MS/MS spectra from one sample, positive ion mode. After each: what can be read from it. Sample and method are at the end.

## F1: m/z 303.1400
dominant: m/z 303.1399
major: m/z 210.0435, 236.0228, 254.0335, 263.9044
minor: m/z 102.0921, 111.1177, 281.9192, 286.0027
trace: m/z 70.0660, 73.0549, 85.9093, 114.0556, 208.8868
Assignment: Fragments with one fitting formula: 114.0556 C5H8NO2+, 111.1177 C8H15+, 102.0921 C5H12NO+, 70.0660 C4H8N+. No formula scored well. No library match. Retention 1.4 min.

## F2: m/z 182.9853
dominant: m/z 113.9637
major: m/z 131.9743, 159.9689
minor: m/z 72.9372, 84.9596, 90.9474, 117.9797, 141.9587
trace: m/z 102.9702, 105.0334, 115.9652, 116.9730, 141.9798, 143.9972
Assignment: Reads as inorganic or metal-containing ion. Retention 1.3 min.

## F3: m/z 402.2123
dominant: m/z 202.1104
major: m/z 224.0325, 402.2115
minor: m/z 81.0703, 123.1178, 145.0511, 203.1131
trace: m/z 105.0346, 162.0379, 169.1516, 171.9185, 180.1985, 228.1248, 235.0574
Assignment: Fragments with one fitting formula: 123.1178 C9H15+, 81.0703 C6H9+. No formula scored well. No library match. Retention 1.4 min.

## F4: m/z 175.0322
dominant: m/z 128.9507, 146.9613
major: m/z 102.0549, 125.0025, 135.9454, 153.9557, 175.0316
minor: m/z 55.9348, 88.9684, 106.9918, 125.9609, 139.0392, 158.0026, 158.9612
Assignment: No formula scored well. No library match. Retention 1.3 min.

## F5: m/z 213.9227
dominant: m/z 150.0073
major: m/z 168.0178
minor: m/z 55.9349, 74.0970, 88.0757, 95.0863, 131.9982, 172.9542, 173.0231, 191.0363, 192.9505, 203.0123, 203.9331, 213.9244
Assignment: Reads as inorganic or metal-containing ion. A better scan would help confirm this. Retention 1.3 min.

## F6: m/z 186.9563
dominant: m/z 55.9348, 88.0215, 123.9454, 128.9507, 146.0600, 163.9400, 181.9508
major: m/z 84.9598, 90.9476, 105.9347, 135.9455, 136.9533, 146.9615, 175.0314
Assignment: Reads as inorganic or metal-containing ion. Retention 1.3 min.

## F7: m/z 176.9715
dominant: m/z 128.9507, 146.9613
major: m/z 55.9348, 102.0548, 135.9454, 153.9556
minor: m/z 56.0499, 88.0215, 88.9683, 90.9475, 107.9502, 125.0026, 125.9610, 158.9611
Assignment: Reads as inorganic or metal-containing ion. Retention 1.3 min.

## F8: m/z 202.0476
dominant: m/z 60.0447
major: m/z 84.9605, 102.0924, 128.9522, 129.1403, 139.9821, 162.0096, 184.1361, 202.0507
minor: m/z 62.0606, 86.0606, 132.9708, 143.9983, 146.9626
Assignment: Composition C9H9NNaO3+; not identified further. Another ion of the same compound would help confirm this. Some main peaks are unassigned, so the spectrum may be mixed. Retention 1.3 min.

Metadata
Sample origin: Homo sapiens
Mass spectrometer: Q Exactive
Preparation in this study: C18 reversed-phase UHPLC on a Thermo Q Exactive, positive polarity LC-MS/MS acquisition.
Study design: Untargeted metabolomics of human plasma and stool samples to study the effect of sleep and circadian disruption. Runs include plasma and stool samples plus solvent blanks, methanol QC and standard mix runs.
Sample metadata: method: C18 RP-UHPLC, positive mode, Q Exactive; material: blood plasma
Dataset: ONR HumanStudy
